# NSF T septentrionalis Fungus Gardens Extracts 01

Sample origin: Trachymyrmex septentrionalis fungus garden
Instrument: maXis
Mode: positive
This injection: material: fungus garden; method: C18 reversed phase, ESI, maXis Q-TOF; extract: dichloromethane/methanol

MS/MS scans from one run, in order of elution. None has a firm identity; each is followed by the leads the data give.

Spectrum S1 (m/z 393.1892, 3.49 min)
199.111 | 13.9 [C14H15O+]
199.148 | 14.6 [C15H19+]
213.092 | 10.4 [C14H13O2+]
223.147 | 10.7
227.146 | 20.3
251.116 | 11.0
251.159 | 10.5
255.138 | 100.0 [C17H19O2+]
269.151 | 42.2
279.134 | 11.8
297.149 | 24.2 [C19H21O3+ (C2H8O4 lost)]
313.151 | 12.2
316.155 | 11.2
331.143 | 10.7
339.160 | 11.8 [C21H23O4+ (3 H2O lost)]
357.168 | 12.3 [C21H25O5+ (2 H2O lost)]
362.169 | 13.5
391.202 | 10.9
Assignment: Ion formula probably C21H29O7+. This scan alone may not settle the call. Estimated probability 0.80.

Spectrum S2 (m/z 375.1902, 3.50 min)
176.070 | 17.9 [C10H10NO2+]
213.078 | 58.2 [C13H11NO2+•]
213.115 | 5.0
214.082 | 7.1
215.086 | 4.9
269.129 | 12.7 [C16H17N2O2+]
297.157 | 8.3
298.165 | 8.3 [C15H24NO5+ (C5H3N lost)]
299.144 | 5.8
299.166 | 5.1
313.118 | 36.1 [C17H17N2O4+ (C3H10O lost)]
315.134 | 100.0 [C17H19N2O4+ (C3H8O lost)]
316.136 | 15.8
342.157 | 23.4 [C19H22N2O4+•]
343.160 | 11.3
344.174 | 71.2 [C19H24N2O4+•]
345.176 | 26.7
346.181 | 6.5
Assignment: [M+H]+ of C20H26N2O5; a weak lead is CCC1NC2CC3(C(=O)N(OC)c4cc(OC)ccc43)C3OCC2C1C3O or something close to it. Likely class: Gelsemium alkaloids. Estimated probability 0.57.
Structure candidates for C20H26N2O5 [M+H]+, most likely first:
0.23 CCC1NC2CC3(C(=O)N(OC)c4cc(OC)ccc43)C3OCC2C1C3O
0.77 none of these

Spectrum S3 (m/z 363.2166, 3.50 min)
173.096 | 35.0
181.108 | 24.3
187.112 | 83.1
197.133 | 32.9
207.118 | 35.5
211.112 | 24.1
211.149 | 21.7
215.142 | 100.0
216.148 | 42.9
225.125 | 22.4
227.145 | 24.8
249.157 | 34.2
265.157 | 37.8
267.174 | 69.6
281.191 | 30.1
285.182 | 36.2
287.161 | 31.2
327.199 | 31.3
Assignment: Ion formula probably C21H31O5+. This ion alone may not settle the call.

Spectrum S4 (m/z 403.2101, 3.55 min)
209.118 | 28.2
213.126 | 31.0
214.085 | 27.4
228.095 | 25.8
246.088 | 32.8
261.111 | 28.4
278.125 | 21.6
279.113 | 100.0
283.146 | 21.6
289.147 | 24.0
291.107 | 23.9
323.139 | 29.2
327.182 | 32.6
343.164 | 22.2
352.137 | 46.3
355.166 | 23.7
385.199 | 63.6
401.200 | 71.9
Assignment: Precursor loses H2O to 385.199. Formula: undetermined. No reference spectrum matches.

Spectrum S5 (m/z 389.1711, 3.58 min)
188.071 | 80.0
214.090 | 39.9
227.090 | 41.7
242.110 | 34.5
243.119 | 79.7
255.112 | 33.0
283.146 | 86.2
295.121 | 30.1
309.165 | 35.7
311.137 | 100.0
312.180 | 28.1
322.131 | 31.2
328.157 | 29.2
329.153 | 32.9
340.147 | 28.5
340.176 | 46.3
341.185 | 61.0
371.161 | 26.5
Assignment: Ion formula probably C20H25N2O6+.

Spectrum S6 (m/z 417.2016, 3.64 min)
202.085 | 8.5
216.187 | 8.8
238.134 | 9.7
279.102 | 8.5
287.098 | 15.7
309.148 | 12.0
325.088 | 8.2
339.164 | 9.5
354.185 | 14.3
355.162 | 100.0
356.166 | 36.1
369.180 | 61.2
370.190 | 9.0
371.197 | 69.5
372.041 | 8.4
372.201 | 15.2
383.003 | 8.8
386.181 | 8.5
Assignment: Ion formula probably C22H29N2O6+.

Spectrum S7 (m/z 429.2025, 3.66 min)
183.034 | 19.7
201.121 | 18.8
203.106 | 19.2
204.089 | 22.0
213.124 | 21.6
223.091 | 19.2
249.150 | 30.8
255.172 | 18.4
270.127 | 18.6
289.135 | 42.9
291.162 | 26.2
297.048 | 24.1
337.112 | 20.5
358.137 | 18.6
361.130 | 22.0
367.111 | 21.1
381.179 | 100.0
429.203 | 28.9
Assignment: Ion formula probably C23H29N2O6+. This scan alone may not settle the call.

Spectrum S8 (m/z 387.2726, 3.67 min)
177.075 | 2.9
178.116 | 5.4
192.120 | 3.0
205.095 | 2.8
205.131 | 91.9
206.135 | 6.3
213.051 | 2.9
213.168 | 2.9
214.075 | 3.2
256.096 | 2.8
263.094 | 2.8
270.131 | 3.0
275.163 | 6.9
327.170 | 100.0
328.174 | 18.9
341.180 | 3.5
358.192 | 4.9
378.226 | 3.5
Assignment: Ion formula C20H36N4NaO2+; adduct and structure open. This scan alone may not settle the call. Some main peaks are unassigned, so the spectrum may be mixed.

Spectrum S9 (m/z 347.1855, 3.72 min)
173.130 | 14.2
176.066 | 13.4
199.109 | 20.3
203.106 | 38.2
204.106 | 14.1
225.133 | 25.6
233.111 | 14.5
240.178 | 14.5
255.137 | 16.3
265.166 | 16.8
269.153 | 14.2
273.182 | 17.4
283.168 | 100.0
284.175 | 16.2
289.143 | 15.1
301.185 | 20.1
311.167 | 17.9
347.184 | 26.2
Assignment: C20H27O5+; most likely C20H26O5 as [M+H]+. No structure assigned.

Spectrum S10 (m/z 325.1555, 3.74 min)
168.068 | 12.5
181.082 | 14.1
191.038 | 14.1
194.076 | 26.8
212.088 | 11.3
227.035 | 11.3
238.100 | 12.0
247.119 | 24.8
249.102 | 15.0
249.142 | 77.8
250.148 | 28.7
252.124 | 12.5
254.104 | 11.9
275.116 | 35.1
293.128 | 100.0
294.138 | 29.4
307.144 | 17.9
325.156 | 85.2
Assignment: Ion formula probably C19H21N2O3+. This scan alone may not settle the call.

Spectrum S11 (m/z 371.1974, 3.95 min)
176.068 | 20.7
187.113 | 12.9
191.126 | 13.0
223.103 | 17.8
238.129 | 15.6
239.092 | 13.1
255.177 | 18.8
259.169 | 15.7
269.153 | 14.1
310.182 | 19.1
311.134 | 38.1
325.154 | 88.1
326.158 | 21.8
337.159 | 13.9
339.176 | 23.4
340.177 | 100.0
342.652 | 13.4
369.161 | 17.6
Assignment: Ion formula C21H27N2O4+; adduct and structure open. This scan alone may not settle the call.

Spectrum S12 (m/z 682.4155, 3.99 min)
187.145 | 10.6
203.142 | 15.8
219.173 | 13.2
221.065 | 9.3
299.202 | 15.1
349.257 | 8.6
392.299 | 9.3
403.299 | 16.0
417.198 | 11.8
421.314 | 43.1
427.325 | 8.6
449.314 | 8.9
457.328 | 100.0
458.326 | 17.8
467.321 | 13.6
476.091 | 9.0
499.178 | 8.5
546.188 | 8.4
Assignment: C36H60NO11+; most likely C36H56O11 as [M+NH4]+. No structure assigned.

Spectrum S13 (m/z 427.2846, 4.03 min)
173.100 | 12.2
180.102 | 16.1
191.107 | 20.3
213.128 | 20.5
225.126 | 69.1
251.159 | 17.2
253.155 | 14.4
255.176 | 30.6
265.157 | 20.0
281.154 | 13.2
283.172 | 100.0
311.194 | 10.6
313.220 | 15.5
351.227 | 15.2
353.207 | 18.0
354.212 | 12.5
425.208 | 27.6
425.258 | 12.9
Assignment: Ion formula probably C27H39O4+. Some main peaks are unassigned, so the spectrum may be mixed.

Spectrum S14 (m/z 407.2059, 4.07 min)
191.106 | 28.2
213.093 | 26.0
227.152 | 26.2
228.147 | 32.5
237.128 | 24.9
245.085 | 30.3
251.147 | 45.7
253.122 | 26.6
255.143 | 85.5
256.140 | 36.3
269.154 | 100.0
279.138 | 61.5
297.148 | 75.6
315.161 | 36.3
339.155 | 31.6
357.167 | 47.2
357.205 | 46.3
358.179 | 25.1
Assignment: C22H31O7+; most likely C22H30O7 as [M+H]+. No structure assigned.

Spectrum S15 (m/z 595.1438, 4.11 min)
193.102 | 3.9
232.087 | 4.6
279.120 | 4.0
283.135 | 4.3
287.055 | 100.0 [C15H11O6+]
288.061 | 12.0 [C15H12O6+•]
291.089 | 23.0
298.152 | 5.0
392.208 | 3.9
425.140 | 4.0
472.303 | 3.9
505.196 | 4.6
523.124 | 4.0 [C27H23O11+ (C3H4O2 lost)]
525.273 | 4.4
534.259 | 4.4
575.226 | 3.9
593.287 | 4.4
593.322 | 5.4
Assignment: [M+H]+ of C30H26O13; a weak lead is O=C(C=Cc1ccc(O)cc1)OCC1OC(Oc2ccc3c(=O)cc(-c4ccc(O)c(O)c4)oc3c2O)C(O)C(O)C1O or something close to it. Likely class: Flavonoids. Estimated probability 0.57.

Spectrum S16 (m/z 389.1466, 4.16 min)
169.104 | 11.2
175.147 | 11.3
219.135 | 11.1
226.088 | 12.1
229.048 | 11.3 [C13H9O4+]
246.080 | 12.7 [C16H10N2O+•]
247.130 | 29.6
300.103 | 16.0 [C20H14NO2+ (CH8NNaO2 lost)]
327.109 | 100.0 [C19H16N2NaO2+ (C2H6O2 lost)]
328.117 | 22.9 [C19H17N2NaO2+•]
329.129 | 13.8 [C21H17N2O2+ (H5NaO2 lost)]
329.169 | 16.7
330.138 | 20.5
331.199 | 16.2
341.122 | 14.3
357.120 | 19.0 [C20H18N2NaO3+ (CH4O lost)]
358.128 | 41.4 [C20H19N2NaO3+•]
373.200 | 20.2
Assignment: Ion formula probably C21H22N2NaO4+. Estimated probability 0.57.

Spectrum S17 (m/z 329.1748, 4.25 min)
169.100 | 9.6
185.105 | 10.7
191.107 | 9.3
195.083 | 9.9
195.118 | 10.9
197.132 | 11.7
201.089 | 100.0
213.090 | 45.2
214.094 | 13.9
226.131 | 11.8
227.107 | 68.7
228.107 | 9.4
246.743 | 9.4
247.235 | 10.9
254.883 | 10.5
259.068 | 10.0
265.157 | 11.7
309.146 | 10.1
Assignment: C20H25O4+; most likely C20H24O4 as [M+H]+. No structure assigned.

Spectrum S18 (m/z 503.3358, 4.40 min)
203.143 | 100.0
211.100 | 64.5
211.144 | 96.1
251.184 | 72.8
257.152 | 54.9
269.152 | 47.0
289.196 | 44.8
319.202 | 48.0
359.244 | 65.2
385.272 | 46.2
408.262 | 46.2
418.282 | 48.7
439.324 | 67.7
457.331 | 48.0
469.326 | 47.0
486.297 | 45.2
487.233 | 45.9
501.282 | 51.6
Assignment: Ion formula probably C30H47O6+. This scan alone may not settle the call.

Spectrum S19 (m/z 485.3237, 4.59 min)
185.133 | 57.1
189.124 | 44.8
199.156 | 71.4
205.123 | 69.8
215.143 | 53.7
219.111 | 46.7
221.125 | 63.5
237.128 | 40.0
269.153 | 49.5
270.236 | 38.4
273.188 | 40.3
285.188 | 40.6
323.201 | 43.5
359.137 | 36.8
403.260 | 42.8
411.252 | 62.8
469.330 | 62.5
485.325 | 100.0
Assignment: Ion formula probably C30H45O5+. This scan alone may not settle the call. Some main peaks are unassigned, so the spectrum may be mixed.

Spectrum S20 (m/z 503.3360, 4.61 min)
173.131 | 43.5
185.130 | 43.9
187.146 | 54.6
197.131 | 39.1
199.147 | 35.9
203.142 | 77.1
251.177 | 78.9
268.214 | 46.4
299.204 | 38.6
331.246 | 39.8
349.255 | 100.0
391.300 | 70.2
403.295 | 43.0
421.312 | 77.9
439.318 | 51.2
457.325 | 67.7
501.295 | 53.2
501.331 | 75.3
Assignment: Ion formula C30H47O6+; adduct and structure open.

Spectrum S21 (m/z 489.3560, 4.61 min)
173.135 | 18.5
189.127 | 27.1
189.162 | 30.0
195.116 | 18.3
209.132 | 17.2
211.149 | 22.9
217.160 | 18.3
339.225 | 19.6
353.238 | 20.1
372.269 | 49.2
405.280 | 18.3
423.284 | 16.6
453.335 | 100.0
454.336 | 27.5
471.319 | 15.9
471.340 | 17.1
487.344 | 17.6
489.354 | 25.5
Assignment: Ion formula C30H49O5+; adduct and structure open.

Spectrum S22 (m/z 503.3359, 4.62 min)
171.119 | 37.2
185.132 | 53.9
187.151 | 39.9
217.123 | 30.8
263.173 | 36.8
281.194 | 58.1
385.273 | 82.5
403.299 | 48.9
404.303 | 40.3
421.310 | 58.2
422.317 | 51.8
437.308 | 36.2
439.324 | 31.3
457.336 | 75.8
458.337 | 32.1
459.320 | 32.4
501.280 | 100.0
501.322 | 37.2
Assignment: Ion formula C30H47O6+; adduct and structure open.

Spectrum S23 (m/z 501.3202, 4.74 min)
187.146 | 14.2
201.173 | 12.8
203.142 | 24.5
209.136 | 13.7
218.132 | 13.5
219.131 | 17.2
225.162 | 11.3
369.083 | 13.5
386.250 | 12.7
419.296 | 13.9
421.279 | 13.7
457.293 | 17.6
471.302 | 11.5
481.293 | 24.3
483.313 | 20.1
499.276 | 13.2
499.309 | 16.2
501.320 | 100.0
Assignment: Ion formula C30H45O6+; adduct and structure open.

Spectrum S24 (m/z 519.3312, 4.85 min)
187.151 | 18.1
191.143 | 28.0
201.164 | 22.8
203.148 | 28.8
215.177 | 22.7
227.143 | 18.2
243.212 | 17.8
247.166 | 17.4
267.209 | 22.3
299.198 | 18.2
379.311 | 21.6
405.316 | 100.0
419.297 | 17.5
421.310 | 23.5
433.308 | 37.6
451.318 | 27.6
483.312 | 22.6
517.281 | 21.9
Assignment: Ion formula probably C30H47O7+.

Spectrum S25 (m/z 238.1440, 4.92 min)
178.123 | 100.0 [C11H16NO+ (C2H4O2 lost)]
179.127 | 18.4
193.083 | 3.9
193.132 | 2.2
194.117 | 2.6
209.109 | 4.3
213.048 | 2.6
225.073 | 2.9
238.144 | 12.4 [precursor]
Assignment: C13H20NO3+; most likely C13H19NO3 as [M+H]+. No structure assigned. This scan alone may not settle the call. Estimated probability 0.83.
